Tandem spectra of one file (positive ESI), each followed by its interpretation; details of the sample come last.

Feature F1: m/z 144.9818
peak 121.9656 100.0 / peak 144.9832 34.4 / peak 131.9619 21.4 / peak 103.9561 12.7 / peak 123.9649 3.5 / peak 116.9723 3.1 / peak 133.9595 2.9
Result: Likely inorganic or metal-containing ion. Estimated probability 0.80. Retention 14.0 min.

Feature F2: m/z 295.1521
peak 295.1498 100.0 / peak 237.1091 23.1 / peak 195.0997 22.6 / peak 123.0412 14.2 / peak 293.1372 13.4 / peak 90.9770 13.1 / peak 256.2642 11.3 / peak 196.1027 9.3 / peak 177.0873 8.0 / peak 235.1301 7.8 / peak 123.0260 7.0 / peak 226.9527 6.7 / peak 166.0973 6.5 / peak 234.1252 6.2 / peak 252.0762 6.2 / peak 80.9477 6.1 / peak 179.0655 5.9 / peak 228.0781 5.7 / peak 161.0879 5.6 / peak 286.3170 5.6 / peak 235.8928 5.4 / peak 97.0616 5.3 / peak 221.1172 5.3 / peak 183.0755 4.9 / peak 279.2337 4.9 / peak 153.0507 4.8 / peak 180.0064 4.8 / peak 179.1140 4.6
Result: Best ion formula, uncertain: C14H24NaO5+. This scan alone may not settle the call. Retention 13.8 min.

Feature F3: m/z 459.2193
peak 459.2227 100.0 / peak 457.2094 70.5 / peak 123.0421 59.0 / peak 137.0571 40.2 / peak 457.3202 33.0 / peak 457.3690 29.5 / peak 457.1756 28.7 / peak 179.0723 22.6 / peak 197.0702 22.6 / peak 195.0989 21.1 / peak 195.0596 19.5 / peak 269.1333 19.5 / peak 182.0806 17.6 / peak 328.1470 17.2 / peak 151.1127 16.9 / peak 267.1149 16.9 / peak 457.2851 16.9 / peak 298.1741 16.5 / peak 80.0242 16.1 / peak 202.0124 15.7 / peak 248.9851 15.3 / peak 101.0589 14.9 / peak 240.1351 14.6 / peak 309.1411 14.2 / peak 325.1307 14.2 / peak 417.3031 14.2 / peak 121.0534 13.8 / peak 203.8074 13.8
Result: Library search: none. Formula: undetermined. Small ions: 80.0242 C3H2N3+. Retention 13.8 min.

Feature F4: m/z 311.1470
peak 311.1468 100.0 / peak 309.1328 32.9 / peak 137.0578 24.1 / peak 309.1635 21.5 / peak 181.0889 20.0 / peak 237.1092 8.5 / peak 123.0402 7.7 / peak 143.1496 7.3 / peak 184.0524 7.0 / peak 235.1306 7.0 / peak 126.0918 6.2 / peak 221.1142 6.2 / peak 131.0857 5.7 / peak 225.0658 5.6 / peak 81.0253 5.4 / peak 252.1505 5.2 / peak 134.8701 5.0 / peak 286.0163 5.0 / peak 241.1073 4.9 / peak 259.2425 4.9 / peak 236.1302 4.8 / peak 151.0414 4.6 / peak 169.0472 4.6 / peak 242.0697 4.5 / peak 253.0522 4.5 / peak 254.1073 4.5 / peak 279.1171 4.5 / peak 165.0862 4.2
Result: Best ion formula, uncertain: C14H24NaO6+. This scan alone may not settle the call. Retention 14.2 min.

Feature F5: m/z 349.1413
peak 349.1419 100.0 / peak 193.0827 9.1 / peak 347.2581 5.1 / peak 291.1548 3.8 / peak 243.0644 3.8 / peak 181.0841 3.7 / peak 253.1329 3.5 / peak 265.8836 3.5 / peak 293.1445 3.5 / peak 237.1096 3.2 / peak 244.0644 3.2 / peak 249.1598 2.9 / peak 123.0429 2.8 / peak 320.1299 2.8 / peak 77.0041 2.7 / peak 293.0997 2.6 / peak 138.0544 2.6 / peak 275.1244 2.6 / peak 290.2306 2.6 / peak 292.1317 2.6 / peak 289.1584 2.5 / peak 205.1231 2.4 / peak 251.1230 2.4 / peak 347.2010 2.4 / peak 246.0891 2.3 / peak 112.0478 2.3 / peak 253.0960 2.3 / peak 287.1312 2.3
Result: Best ion formula, uncertain: C20H22NaO4+. Retention 14.0 min.

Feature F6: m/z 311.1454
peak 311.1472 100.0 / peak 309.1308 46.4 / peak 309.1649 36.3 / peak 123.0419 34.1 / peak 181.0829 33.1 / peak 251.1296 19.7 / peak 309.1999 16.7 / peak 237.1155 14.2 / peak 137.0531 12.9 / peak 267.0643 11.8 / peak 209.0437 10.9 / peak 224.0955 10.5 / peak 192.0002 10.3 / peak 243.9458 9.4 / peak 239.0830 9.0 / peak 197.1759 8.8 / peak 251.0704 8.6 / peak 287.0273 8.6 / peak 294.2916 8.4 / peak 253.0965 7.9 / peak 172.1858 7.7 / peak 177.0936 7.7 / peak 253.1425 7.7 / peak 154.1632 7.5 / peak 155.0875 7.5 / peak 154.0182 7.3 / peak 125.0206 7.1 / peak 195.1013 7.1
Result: Best ion formula, uncertain: C14H24NaO6+. This scan alone may not settle the call. Retention 13.7 min.

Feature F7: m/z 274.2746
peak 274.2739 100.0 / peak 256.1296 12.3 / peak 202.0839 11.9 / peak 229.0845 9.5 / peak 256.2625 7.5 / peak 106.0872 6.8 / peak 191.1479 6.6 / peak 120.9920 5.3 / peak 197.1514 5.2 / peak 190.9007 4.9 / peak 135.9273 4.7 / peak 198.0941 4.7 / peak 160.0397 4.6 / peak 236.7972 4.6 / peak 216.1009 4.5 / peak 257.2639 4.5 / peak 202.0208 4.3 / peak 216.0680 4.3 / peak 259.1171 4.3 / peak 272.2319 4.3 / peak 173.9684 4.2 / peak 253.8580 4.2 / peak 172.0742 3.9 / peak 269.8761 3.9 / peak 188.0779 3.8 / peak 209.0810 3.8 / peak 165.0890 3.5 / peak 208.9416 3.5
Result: Best ion formula, uncertain: C16H36NO2+. Retention 14.2 min.

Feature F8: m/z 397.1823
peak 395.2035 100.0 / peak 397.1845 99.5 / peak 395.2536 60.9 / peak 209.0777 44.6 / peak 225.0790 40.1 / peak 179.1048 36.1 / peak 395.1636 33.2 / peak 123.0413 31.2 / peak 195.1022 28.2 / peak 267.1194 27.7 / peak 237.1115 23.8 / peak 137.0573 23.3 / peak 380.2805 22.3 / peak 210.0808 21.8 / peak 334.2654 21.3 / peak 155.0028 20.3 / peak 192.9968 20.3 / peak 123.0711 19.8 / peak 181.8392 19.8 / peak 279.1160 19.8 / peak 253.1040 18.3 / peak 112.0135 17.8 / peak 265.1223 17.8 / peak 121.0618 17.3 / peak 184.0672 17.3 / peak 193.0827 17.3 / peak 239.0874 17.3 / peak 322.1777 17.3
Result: Best ion formula, uncertain: C18H30NaO8+. This scan alone may not settle the call. Retention 13.9 min.

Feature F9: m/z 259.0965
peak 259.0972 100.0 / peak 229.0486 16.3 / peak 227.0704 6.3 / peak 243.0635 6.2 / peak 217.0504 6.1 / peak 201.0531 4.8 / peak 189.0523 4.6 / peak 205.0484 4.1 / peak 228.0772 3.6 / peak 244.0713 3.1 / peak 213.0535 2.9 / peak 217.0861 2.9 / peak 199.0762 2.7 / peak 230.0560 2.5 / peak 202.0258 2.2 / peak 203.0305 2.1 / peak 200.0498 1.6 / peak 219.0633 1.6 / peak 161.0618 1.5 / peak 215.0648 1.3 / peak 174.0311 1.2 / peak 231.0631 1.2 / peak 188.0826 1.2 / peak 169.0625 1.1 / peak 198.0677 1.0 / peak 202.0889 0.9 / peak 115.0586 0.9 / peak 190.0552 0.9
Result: Ion formula C15H15O4+; adduct and structure open. This scan alone may not settle the call. Estimated probability 0.98. Retention 13.7 min.
Possible structures for C15H14O4 [M+H]+ (probability): 0.17 Xanthoxyletin, COc1c2c(cc3oc(=O)ccc13)OC(C)(C)C=C2 | 0.08 Alloxanthoxyletin, COc1cc2oc(=O)ccc2c2c1C=CC(C)(C)O2 | 0.07 5-Methoxyseselin, COc1cc2c(c3oc(=O)ccc13)C=CC(C)(C)O2 | 0.68 other
Annotated peaks: m/z 259.0972 C15H15O4+ precursor | m/z 229.0486 C13H9O4+ | m/z 228.0772 C14H12O3+• | m/z 227.0704 C14H11O3+ | m/z 217.0861 C13H13O3+ | m/z 217.0504 C12H9O4+ | m/z 202.0258 C11H6O4+• | m/z 199.0762 C13H11O2+

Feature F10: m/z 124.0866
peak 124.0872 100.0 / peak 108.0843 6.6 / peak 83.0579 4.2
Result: Ion formula C6H10N3+; adduct and structure open. This scan alone may not settle the call. Retention 13.9 min.

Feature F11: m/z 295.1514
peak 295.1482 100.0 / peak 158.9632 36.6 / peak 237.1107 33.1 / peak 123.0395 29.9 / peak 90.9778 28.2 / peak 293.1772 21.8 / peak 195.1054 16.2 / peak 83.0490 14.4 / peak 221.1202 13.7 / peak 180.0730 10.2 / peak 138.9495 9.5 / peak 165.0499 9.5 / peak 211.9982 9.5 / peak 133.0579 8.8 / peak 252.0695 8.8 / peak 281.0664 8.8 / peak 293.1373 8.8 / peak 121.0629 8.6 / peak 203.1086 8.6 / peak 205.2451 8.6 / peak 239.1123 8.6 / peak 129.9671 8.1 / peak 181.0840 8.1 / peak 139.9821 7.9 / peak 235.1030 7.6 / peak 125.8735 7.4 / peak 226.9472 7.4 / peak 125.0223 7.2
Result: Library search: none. Formula: undetermined. Small ions: 83.0490 C5H7O+. Retention 14.3 min.

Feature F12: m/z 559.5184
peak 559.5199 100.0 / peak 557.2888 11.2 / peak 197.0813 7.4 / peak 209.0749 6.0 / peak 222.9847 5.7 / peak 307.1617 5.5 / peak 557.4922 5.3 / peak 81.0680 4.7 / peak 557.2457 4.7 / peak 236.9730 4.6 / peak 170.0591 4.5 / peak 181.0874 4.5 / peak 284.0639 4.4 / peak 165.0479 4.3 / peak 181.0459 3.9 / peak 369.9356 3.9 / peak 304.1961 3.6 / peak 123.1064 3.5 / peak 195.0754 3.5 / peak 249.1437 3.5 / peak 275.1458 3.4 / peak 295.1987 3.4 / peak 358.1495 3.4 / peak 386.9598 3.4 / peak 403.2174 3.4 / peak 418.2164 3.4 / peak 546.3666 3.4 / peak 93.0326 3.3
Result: Best ion formula, uncertain: C34H68N2NaO2+. Another ion of the same compound would help confirm this. Retention 14.1 min.

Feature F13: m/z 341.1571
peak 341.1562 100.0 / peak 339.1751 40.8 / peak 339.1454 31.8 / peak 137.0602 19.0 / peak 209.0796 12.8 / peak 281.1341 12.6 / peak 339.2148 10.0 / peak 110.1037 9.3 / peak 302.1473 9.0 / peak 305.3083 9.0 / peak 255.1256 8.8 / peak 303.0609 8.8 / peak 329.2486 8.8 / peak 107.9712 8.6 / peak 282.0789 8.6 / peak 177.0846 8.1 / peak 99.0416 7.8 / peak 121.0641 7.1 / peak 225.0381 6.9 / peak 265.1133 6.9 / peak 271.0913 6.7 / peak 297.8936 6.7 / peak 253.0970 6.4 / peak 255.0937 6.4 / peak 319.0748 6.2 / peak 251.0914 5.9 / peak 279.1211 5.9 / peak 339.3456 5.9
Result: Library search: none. Formula: undetermined. Small ions: 137.0602 C8H9O2+. Retention 14.2 min.

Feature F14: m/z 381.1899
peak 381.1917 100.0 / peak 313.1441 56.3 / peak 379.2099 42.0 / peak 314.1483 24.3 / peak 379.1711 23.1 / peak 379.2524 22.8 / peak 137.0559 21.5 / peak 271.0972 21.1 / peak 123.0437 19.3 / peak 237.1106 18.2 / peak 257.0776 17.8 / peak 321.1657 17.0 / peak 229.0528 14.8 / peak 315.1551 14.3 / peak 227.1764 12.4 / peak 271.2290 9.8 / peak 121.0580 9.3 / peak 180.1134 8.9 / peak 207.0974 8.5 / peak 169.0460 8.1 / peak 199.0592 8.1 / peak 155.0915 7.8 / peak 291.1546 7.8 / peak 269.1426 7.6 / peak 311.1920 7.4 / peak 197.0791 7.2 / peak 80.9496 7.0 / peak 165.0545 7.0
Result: Best ion formula, uncertain: C20H29O7+. This scan alone may not settle the call. Retention 14.4 min.

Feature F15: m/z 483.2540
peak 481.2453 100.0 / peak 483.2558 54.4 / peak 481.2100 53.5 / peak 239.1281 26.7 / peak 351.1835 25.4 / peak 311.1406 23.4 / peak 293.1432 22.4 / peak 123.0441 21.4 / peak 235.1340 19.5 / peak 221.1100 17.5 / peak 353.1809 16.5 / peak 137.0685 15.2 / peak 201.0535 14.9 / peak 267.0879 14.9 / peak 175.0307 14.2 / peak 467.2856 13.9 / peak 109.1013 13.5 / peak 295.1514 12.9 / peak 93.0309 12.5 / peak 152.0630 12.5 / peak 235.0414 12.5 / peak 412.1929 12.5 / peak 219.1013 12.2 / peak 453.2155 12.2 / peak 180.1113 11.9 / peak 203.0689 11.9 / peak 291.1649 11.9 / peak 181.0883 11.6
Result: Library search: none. Formula: undetermined. Small ions: 123.0441 C7H7O2+, 109.1013 C8H13+. Retention 14.2 min.

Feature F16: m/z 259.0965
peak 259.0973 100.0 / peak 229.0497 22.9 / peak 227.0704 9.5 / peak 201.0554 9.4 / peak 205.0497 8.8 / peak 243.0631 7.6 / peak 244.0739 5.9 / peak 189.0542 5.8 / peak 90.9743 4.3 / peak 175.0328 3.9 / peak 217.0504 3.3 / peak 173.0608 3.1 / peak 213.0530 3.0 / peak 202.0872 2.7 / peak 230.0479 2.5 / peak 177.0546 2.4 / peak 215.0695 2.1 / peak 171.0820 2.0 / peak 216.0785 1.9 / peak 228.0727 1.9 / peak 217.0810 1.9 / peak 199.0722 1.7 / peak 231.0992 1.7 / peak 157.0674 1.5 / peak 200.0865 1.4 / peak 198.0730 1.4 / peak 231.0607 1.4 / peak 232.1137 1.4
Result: Ion C15H15O4+, likely [M+H]+ of C15H14O4; structure open. Estimated probability 0.88. Retention 14.3 min.
Possible structures for C15H14O4 [M+H]+ (probability): 0.24 Xanthoxyletin, COc1c2c(cc3oc(=O)ccc13)OC(C)(C)C=C2 | 0.07 5-Methoxyseselin, COc1cc2c(c3oc(=O)ccc13)C=CC(C)(C)O2 | 0.69 other
Annotated peaks: m/z 259.0973 C15H15O4+ precursor | m/z 244.0739 C14H12O4+• | m/z 229.0497 C13H9O4+ | m/z 227.0704 C14H11O3+ | m/z 217.0504 C12H9O4+ | m/z 215.0695 C13H11O3+ | m/z 205.0497 C11H9O4+ | m/z 201.0554 C12H9O3+ | m/z 189.0542 C11H9O3+ | m/z 177.0546 C10H9O3+

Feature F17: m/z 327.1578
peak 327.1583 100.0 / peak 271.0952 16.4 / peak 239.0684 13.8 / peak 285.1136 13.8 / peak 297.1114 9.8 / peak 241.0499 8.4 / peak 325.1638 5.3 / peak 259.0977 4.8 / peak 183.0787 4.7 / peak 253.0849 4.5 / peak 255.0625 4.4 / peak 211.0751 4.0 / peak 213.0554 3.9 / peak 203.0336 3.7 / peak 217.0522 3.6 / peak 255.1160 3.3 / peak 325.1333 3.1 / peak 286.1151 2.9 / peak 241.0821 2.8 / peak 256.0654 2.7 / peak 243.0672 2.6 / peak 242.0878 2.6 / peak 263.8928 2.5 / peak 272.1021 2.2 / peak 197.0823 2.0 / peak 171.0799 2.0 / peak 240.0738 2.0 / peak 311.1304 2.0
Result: Ion formula C20H23O4+; adduct and structure open. This scan alone may not settle the call. Retention 13.9 min.

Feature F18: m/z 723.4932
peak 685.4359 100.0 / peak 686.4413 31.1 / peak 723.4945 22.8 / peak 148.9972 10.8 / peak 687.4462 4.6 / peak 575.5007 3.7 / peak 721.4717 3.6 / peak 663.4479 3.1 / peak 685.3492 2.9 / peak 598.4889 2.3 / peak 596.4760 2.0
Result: Best ion formula, uncertain: C41H72O8P+. This scan alone may not settle the call. Much of the strong signal is not assigned to this ion. Retention 14.2 min.

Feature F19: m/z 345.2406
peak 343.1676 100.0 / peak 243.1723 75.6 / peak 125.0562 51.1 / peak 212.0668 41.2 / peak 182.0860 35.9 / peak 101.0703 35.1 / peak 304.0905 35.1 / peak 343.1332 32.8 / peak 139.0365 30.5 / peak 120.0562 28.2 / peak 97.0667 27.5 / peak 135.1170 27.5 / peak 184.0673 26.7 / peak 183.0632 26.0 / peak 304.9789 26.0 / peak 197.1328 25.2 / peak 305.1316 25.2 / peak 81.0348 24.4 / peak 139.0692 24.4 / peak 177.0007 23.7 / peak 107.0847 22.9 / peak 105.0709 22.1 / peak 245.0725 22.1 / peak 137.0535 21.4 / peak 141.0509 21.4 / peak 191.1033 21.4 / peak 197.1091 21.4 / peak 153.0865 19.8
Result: Best ion formula, uncertain: C20H34NaO3+. This scan alone may not settle the call. Much of the strong signal is not assigned to this ion. Retention 13.7 min.

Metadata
Organism or sample type: Citrus sinensis
Instrument: maXis 4G
Preparation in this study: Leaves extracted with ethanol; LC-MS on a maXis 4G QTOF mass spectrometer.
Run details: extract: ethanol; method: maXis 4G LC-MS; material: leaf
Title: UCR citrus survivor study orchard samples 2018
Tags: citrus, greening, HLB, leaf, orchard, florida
